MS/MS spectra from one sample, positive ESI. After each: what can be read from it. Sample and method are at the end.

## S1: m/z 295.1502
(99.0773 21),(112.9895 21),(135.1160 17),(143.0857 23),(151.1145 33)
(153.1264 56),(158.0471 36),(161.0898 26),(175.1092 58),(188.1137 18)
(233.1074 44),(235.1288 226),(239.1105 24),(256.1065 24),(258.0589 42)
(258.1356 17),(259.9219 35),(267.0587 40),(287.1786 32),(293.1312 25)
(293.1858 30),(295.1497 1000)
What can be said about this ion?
The ion is C14H24NaO5+. A better scan would help confirm this. RT = 261 s

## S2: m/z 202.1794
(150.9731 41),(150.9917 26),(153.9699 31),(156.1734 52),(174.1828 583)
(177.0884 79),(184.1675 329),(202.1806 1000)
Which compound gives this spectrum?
Mass differences fit H2O to 184.1675, CO to 174.1828. By mass alone: 156.1734 C10H22N+. RT = 261 s

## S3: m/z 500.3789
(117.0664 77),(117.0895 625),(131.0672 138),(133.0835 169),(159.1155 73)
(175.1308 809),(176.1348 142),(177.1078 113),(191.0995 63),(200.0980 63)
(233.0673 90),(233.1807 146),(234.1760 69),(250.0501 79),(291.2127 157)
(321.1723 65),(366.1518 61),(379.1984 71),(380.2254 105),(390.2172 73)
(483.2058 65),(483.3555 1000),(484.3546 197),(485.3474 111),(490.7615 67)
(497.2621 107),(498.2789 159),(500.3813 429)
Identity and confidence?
The ion is C24H54NO9+. A better scan would help confirm this. RT = 262 s

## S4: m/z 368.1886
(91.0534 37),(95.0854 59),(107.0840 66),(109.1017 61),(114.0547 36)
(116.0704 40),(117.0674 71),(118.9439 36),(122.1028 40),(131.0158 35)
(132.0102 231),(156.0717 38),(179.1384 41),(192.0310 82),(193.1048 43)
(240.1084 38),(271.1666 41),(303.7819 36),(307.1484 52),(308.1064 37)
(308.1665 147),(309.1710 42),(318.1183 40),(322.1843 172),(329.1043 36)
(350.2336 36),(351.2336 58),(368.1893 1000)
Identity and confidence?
Mass differences fit C2H4O2 to 308.1665. By mass alone: 116.0704 C5H10NO2+, 114.0547 C5H8NO2+, 107.0840 C8H11+, 95.0854 C7H11+, 91.0534 C7H7+. RT = 262 s

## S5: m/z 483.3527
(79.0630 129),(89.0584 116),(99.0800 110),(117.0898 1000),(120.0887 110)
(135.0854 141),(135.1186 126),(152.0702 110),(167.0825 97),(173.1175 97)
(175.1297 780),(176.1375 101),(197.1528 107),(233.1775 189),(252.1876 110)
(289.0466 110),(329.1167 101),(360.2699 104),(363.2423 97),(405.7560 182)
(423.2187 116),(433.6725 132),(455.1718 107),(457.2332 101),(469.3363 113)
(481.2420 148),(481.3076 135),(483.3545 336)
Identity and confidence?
Likely PPG (8), CC(O)COC(C)COC(C)COC(C)COC(C)COC(C)COC(C)COC(C)CO (C24H50O9, [M+H]+). RT = 263 s

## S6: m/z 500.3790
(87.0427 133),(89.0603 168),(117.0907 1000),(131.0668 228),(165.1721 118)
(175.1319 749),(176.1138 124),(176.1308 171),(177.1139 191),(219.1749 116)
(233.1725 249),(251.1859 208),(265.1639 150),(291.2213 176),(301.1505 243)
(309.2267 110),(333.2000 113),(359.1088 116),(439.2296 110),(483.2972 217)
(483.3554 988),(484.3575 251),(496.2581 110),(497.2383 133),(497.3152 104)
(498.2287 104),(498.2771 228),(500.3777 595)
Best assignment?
Ion formula probably C24H54NO9+. RT = 263 s

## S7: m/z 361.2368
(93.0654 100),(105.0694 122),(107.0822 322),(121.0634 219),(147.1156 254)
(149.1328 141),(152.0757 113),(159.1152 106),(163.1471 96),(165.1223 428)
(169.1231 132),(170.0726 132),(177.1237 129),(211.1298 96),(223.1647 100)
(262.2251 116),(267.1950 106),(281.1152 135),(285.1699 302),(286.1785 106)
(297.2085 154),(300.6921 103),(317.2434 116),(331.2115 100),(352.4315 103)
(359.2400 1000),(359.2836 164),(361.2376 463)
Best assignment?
Ion formula probably C22H33O4+. Much of the strong signal is not assigned to this ion. RT = 263 s

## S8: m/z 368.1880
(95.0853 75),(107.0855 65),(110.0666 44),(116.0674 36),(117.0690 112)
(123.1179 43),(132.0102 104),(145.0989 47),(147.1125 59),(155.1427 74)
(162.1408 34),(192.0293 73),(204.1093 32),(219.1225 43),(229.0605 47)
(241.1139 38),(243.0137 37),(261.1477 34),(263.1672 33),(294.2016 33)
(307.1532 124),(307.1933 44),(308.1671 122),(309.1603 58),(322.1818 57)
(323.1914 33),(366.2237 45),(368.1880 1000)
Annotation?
Ion formula probably C19H30NO4S+. A better scan would help confirm this. RT = 263 s

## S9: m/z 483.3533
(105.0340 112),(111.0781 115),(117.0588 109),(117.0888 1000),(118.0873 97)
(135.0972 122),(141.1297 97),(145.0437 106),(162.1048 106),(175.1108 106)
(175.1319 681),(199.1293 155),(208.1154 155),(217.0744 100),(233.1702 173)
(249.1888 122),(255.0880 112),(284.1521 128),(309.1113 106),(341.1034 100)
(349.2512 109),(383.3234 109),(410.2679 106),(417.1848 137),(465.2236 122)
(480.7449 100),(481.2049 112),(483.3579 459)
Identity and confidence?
The ion is C24H51O9+. A better scan would help confirm this. Much of the strong signal is not assigned to this ion. RT = 264 s

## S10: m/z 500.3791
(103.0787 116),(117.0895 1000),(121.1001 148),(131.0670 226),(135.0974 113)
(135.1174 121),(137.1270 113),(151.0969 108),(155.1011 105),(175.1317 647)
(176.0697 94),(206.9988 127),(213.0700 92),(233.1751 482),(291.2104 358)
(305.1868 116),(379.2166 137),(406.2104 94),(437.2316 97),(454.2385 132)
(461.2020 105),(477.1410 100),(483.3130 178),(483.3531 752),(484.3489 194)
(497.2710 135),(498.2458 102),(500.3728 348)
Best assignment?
Ion formula probably C24H54NO9+. RT = 264 s

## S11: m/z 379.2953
(88.0388 98) C3H6NO2+,(95.0866 83),(124.0726 62),(129.0667 69),(130.0650 68) C9H8N+
(144.0872 80),(145.1233 75),(151.0756 62),(163.0767 62),(164.0701 83) C9H10NO2+
(168.1060 71),(175.0711 82),(184.9926 57),(185.0925 80),(199.1114 74) C14H15O+
(203.1031 66),(208.1046 57),(233.1177 62),(245.1884 85) C17H25O+,(255.1707 71)
(272.1837 57),(290.2061 82),(294.1570 62),(302.2202 77),(344.2524 166)
(361.2819 1000) C22H37N2O2+,(362.2884 63),(379.2940 674) C22H39N2O3+ (precursor)
Identity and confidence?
Ion formula probably C22H39N2O3+. A better scan would help confirm this. RT = 264 s

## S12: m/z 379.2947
(81.0690 28) C6H9+,(126.0941 31),(134.0987 25),(147.0805 28),(151.0740 27) C9H11O2+
(152.0694 31) C8H10NO2+,(154.0244 22),(161.0968 51),(175.0766 41),(189.1321 35)
(215.1283 26),(227.1794 35),(245.1872 70) C17H25O+,(247.1992 25),(255.1748 26)
(273.1821 46),(290.2117 56),(298.6736 23),(319.1501 33),(344.2590 244)
(358.6598 28),(361.2295 29),(361.2836 663) C22H37N2O2+,(362.2837 187),(377.1582 31)
(377.2287 25),(377.2660 27),(379.2941 1000) C22H39N2O3+ (precursor)
What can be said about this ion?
Ion formula probably C22H39N2O3+. A better scan would help confirm this. RT = 265 s

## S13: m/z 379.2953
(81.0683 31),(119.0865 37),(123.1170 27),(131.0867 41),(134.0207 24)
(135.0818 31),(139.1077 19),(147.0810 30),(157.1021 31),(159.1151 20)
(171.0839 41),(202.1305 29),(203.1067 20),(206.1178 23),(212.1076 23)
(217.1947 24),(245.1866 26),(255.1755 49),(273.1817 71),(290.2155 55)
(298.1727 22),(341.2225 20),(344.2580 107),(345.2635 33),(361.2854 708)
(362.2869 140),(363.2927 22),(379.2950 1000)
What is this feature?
The ion is C22H39N2O3+. A better scan would help confirm this. RT = 266 s

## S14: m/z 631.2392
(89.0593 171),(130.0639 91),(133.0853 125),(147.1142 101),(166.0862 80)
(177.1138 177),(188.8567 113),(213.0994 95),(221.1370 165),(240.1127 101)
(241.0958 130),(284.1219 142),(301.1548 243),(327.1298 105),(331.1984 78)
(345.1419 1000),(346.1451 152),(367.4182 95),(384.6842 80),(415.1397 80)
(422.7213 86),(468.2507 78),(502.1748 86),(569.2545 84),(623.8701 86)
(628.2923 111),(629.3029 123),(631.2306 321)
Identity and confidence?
By mass alone: 133.0853 C6H13O3+, 130.0639 C9H8N+, 89.0593 C4H9O2+. RT = 266 s

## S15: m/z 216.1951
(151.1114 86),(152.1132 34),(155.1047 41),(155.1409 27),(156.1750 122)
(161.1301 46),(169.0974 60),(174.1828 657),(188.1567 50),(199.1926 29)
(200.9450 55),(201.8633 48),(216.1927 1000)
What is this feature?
The ion is C12H26NO2+. A better scan would help confirm this. RT = 267 s

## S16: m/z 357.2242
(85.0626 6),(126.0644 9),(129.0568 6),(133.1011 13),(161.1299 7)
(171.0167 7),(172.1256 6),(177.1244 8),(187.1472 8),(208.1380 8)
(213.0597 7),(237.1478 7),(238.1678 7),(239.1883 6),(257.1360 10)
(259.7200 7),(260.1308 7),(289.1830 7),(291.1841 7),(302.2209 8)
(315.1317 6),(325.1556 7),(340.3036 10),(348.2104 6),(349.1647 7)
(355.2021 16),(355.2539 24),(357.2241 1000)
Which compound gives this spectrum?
By mass alone: 133.1011 C10H13+. RT = 275 s

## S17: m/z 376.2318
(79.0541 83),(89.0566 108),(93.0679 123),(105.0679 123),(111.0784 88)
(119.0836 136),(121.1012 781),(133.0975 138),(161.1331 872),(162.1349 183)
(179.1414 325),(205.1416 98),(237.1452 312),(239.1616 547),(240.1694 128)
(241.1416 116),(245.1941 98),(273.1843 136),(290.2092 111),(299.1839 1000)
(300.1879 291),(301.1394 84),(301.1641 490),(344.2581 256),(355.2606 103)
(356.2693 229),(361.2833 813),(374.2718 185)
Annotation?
The ion is C18H34NO7+. A better scan would help confirm this. RT = 277 s

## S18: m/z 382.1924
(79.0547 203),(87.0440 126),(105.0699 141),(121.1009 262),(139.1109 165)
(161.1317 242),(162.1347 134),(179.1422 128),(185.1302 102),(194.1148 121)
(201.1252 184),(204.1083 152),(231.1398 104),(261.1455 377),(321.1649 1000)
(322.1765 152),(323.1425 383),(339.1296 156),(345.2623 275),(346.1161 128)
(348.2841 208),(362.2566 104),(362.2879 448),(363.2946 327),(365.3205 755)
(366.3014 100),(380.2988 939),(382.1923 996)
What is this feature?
By mass alone: 161.1317 C12H17+, 121.1009 C9H13+, 105.0699 C8H9+, 87.0440 C4H7O2+, 79.0547 C6H7+. RT = 278 s

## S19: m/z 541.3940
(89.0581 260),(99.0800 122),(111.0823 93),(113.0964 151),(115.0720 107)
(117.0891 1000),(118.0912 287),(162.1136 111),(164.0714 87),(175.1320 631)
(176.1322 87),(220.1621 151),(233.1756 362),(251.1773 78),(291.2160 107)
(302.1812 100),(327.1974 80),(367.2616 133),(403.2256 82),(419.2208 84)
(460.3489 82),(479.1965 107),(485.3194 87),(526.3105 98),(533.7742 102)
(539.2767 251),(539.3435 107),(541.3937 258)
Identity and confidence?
The ion is C27H57O10+. Much of the strong signal is not assigned to this ion. RT = 280 s

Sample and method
Organism: Homo sapiens
Instrument: maXis
Study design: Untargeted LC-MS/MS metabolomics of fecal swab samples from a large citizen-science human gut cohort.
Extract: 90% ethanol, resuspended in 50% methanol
Material: feces
Data set: AmericanGut3K dataset
Tags: Fecal
MassIVE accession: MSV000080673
